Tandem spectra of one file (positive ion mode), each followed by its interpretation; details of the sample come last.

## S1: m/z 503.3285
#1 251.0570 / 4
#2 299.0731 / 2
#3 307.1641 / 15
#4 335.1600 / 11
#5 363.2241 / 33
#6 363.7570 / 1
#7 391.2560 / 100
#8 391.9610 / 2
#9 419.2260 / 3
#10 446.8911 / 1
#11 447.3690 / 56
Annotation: Composition C30H48O4P+; not identified further. This scan alone may not settle the call. RT = 20.3 min

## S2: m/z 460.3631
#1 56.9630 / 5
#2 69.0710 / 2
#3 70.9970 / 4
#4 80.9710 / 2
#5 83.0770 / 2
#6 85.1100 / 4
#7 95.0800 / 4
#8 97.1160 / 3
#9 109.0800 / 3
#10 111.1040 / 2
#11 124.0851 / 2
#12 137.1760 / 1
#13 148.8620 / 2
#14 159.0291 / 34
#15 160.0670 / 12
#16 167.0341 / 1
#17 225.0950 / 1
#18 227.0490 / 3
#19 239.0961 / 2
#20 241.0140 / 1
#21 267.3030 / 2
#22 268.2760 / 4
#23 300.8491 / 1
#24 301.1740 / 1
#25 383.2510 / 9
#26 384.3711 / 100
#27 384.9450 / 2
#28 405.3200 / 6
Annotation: Composition C25H50NO6+; not identified further. This scan alone may not settle the call. RT = 20.3 min

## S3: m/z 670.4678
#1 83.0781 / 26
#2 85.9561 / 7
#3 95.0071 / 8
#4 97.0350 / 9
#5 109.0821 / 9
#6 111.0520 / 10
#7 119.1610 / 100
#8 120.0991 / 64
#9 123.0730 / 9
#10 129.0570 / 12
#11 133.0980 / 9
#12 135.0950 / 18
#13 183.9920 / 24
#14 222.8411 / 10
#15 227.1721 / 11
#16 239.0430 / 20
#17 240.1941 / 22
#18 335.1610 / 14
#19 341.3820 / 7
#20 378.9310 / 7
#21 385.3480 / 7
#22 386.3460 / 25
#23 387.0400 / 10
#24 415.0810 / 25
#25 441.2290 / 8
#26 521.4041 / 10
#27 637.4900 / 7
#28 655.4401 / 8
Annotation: Best ion formula, uncertain: C40H64NO7+. This scan alone may not settle the call. Some main peaks are unassigned, so the spectrum may be mixed. RT = 20.4 min

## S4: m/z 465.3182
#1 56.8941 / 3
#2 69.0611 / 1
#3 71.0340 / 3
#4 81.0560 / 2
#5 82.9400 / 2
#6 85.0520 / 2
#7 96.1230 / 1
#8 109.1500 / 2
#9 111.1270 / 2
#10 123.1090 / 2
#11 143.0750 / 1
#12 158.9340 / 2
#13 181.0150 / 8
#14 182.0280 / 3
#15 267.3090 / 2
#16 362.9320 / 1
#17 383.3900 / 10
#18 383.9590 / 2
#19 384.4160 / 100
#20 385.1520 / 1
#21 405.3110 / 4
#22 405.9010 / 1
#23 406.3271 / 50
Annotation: Composition C25H46NaO6+; not identified further. This scan alone may not settle the call. Some main peaks are unassigned, so the spectrum may be mixed. RT = 20.4 min

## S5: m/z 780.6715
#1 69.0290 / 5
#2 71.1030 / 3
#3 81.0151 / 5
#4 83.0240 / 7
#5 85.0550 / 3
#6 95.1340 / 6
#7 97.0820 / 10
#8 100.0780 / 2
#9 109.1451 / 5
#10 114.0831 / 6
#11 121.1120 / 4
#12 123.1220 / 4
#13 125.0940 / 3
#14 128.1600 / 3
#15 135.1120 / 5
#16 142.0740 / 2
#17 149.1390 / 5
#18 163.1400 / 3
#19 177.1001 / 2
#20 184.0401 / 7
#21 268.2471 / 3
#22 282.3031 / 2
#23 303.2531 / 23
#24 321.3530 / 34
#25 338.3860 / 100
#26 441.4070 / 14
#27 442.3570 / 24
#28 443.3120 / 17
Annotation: Formula: undetermined. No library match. RT = 20.4 min

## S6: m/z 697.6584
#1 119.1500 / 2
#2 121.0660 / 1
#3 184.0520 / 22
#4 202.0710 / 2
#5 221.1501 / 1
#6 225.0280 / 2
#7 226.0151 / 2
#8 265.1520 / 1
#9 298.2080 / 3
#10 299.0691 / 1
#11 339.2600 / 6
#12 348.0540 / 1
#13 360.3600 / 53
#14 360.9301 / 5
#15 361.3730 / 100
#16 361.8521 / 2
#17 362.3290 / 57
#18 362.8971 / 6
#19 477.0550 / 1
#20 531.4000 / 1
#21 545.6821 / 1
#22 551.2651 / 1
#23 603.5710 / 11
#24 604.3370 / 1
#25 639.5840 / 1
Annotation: Composition C44H86N2NaO2+; not identified further. This ion alone may not settle the call. RT = 20.4 min

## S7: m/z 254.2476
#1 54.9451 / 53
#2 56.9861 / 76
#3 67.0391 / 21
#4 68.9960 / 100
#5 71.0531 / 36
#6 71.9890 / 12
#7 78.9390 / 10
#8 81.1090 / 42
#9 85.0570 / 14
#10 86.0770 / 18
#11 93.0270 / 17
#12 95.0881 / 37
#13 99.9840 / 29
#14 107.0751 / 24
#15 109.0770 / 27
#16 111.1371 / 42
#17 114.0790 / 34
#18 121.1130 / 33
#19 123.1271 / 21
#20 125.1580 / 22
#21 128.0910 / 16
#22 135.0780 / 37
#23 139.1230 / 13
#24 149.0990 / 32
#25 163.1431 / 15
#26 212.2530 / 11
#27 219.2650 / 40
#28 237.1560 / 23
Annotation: Composition C16H32NO+; not identified further. This scan alone may not settle the call. Some main peaks are unassigned, so the spectrum may be mixed. RT = 20.4 min

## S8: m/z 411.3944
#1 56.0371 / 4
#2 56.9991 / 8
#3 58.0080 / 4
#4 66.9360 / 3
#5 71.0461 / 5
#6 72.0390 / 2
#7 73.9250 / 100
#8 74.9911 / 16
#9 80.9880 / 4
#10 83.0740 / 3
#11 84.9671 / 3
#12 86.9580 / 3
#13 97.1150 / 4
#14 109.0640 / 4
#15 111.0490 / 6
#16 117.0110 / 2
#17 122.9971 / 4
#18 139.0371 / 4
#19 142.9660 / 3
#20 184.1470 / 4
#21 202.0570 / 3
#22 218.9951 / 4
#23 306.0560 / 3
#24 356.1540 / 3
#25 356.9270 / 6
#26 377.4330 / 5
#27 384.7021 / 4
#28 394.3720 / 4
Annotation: Best ion formula, uncertain: C25H51N2O2+. This scan alone may not settle the call. Some main peaks are unassigned, so the spectrum may be mixed. RT = 20.4 min

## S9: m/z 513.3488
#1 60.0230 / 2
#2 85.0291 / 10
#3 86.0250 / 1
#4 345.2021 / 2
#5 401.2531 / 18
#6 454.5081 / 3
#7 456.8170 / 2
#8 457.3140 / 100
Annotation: Best ion formula, uncertain: C32H50O3P+. This scan alone may not settle the call. Some main peaks are unassigned, so the spectrum may be mixed. RT = 20.5 min

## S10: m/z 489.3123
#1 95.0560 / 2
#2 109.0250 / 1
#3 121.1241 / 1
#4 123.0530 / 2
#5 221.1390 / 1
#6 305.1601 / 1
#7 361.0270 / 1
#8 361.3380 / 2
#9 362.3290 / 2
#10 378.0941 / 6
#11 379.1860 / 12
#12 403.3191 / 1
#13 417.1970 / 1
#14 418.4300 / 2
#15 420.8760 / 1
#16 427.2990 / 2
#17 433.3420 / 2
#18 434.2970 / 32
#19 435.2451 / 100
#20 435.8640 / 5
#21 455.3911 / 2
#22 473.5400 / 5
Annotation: Composition C29H46O4P+; not identified further. This scan alone may not settle the call. Some main peaks are unassigned, so the spectrum may be mixed. RT = 20.5 min

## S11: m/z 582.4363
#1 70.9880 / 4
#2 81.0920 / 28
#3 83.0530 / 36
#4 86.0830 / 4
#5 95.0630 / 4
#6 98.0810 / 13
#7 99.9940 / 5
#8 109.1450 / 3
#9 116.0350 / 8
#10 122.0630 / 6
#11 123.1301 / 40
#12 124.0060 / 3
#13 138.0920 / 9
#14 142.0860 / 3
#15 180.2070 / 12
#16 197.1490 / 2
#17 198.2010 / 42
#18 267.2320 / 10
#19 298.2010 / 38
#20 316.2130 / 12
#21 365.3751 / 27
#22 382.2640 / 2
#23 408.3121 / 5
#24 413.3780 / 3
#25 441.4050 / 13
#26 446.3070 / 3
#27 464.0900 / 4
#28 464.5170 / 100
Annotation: Best ion formula, uncertain: C33H60NO7+. RT = 20.5 min

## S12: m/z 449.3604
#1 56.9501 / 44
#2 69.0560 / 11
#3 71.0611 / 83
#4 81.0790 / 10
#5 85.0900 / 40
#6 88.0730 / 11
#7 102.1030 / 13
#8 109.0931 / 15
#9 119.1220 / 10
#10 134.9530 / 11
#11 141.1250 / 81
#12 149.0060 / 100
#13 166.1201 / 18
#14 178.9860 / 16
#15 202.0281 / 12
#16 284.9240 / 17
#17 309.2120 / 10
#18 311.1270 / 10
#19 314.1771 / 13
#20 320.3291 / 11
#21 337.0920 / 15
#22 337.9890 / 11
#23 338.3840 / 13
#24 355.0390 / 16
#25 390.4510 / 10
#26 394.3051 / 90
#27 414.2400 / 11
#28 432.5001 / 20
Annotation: Best ion formula, uncertain: C26H50NaO4+. This ion alone may not settle the call. Some main peaks are unassigned, so the spectrum may be mixed. RT = 20.5 min

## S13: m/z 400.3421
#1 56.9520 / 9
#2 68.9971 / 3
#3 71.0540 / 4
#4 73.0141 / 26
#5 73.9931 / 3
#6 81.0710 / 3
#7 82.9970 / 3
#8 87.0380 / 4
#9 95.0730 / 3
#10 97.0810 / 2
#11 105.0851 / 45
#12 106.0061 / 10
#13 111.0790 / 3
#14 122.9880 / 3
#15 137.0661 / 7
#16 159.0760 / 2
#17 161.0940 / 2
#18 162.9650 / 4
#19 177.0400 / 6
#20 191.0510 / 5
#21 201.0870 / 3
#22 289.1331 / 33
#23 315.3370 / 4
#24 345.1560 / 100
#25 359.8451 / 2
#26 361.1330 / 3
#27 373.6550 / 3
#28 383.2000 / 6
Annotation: Best ion formula, uncertain: C23H46NO4+. Some main peaks are unassigned, so the spectrum may be mixed. RT = 20.5 min

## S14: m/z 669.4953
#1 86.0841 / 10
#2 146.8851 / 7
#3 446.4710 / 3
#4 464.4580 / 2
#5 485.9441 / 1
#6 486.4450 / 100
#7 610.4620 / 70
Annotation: Best ion formula, uncertain: C35H71N2NaO6P+. This scan alone may not settle the call. RT = 20.5 min

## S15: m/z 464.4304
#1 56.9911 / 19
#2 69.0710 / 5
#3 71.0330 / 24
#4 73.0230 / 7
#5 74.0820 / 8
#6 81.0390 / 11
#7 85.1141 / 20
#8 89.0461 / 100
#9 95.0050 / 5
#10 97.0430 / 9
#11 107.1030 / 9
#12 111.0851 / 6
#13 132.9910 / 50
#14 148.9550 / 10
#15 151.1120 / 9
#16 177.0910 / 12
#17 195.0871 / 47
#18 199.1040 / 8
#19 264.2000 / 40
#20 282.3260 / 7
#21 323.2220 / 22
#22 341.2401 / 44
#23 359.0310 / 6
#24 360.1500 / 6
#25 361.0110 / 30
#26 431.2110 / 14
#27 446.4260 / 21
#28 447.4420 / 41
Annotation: Composition C26H58NO5+; not identified further. This scan alone may not settle the call. Some main peaks are unassigned, so the spectrum may be mixed. RT = 20.5 min

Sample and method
Organism: Homo sapiens
MS platform: Orbitrap Eclipse
Preparation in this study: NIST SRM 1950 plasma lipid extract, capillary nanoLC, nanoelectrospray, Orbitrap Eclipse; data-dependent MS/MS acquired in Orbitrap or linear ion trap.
Method: MS/MS in quadrupole linear ion trap
Material: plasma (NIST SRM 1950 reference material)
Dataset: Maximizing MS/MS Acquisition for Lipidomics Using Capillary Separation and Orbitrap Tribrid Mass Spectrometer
